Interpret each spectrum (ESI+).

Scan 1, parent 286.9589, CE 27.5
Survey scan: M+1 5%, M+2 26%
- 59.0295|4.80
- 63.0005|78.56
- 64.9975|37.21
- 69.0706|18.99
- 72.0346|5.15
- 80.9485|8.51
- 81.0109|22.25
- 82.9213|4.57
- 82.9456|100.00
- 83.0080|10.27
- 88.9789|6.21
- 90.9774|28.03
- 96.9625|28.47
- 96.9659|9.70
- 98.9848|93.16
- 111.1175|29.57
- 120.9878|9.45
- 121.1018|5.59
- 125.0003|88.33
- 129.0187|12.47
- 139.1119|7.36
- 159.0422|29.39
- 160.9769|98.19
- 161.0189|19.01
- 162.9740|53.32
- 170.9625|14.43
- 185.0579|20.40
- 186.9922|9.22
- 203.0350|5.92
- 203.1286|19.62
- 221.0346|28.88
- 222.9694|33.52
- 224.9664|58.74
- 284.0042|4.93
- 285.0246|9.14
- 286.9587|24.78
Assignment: Ion formula C6H13Cl3O4P+; adduct and structure open. What was isolated is the M+2 isotope of that ion. Eluted at 1677 s.

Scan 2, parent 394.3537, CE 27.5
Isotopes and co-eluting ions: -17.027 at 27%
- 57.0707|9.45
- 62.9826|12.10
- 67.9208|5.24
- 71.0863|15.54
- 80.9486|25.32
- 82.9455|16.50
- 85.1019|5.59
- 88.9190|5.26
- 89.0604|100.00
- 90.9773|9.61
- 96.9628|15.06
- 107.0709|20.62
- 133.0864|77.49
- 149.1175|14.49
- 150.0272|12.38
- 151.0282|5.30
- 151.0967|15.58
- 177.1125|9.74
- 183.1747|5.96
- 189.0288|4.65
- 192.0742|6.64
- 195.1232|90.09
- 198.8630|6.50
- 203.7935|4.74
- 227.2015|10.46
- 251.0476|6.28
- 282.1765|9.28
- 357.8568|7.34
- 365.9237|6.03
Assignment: Ion C21H48NO5+, likely [M+NH4]+ of C21H44O5; structure open. Eluted at 1682 s.
Peaks:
195.1232 C8H19O5+
183.1747 C12H23O+
151.0967 C6H15O4+
149.1175 C7H17O3+
107.0709 C4H11O3+
85.1019 C6H13+
71.0863 C5H11+
57.0707 C4H9+
Chance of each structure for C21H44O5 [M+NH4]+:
0.30 2-[2-[2-(2-tridecoxyethoxy)ethoxy]ethoxy]ethanol, CCCCCCCCCCCCCOCCOCCOCCOCCO
0.05 2-[2-[2-[2-(11-methyldodecoxy)ethoxy]ethoxy]ethoxy]ethanol, CC(C)CCCCCCCCCCOCCOCCOCCOCCO
0.65 something else

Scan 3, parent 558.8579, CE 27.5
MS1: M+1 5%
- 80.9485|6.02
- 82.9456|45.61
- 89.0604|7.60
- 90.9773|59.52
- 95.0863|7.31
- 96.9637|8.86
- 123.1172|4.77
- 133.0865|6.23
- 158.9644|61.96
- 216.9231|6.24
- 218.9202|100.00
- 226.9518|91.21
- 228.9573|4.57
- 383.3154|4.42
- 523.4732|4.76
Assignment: Reads as inorganic or metal-containing ion. Eluted at 1948 s.

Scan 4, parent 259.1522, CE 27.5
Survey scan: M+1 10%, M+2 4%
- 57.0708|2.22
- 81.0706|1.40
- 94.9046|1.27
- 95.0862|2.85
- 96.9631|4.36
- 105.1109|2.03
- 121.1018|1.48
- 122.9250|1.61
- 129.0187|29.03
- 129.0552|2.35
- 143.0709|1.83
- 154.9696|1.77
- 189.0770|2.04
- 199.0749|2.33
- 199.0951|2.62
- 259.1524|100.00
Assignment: Low-mass fragments fit 121.1018 C9H13+, 95.0862 C7H11+. Eluted at 1972 s.

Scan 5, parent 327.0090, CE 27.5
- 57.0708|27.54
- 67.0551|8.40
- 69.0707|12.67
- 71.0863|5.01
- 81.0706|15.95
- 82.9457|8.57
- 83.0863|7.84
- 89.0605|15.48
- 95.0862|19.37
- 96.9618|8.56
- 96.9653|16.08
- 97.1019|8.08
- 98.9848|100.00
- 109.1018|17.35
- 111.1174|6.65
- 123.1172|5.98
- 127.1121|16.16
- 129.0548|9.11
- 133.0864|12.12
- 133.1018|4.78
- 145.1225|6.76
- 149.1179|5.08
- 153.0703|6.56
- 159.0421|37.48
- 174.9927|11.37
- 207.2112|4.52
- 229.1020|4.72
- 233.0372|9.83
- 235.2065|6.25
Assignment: Tentative composition C9H19Cl3O4P+. The spectrum may be mixed. Eluted at 2004 s.

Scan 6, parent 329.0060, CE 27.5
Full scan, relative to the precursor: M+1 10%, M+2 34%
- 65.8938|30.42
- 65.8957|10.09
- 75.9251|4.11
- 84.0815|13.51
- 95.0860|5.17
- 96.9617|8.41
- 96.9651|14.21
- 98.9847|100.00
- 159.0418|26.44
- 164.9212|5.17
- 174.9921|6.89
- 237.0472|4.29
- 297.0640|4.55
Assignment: Low-mass fragments fit 95.0860 C7H11+, 84.0815 C5H10N+. Eluted at 2004 s.

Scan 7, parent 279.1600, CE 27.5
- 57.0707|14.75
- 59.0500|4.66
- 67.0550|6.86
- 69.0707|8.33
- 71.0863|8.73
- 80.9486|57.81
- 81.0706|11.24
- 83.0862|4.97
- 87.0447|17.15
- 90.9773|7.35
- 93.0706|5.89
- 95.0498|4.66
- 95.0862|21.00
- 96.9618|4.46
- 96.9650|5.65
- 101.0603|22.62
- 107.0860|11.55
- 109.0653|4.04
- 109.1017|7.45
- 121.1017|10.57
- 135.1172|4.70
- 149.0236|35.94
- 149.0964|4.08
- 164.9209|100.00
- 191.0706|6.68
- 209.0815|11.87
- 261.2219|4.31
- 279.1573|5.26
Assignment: Tentative composition C16H23O4+. The spectrum may be mixed. Eluted at 2005 s.

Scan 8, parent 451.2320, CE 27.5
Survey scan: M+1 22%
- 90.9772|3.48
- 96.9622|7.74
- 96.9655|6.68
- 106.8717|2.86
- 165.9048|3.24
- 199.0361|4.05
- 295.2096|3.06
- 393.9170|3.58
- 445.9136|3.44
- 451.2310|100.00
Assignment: Tentative composition C22H36NaO8+. This ion alone may not settle the call. Eluted at 2013 s.

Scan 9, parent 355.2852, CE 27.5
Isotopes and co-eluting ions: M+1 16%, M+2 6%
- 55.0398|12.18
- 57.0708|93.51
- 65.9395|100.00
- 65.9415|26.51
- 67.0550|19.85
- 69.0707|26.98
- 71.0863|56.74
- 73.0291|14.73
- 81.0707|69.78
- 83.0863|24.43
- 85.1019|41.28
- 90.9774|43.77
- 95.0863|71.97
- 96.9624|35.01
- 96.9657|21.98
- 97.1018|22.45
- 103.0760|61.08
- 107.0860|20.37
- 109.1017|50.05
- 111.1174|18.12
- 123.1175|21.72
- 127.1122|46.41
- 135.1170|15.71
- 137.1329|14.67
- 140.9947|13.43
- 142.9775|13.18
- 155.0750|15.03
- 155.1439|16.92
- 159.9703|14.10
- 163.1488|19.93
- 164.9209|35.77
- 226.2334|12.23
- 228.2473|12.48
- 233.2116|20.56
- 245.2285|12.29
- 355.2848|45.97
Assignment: Ion formula C21H39O4+; adduct and structure open. May be an in-source fragment. Eluted at 2054 s.
Peaks:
355.2848 C21H39O4+ precursor
233.2116 C13H29O3+
163.1488 C12H19+
155.1439 C10H19O+
137.1329 C10H17+
135.1170 C10H15+
127.1122 C8H15O+
123.1175 C9H15+
111.1174 C8H15+
109.1017 C8H13+
107.0860 C8H11+
103.0760 C5H11O2+
97.1018 C7H13+
95.0863 C7H11+
85.1019 C6H13+
83.0863 C6H11+
81.0707 C6H9+
73.0291 C3H5O2+
71.0863 C5H11+
69.0707 C5H9+
67.0550 C5H7+
57.0708 C4H9+

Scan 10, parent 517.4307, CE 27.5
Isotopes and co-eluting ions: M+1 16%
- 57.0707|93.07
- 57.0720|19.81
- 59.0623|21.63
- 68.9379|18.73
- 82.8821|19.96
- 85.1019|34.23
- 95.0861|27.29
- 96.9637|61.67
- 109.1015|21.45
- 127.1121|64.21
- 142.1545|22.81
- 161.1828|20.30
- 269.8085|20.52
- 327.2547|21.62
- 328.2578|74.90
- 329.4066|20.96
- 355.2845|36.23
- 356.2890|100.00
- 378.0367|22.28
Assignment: Ion formula C29H58NO6+; adduct and structure open. What was isolated is the M+1 isotope of that ion. Eluted at 2097 s.

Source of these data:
Species: Homo sapiens
Instrument: Thermo Q Exactive Orbitrap
Preparation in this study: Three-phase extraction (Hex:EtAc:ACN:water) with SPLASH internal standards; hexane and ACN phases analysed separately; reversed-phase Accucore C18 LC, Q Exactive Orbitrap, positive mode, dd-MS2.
Extract: acetonitrile phase (polar lipids)
Clinical group: healthy
Material: adipose tissue
Run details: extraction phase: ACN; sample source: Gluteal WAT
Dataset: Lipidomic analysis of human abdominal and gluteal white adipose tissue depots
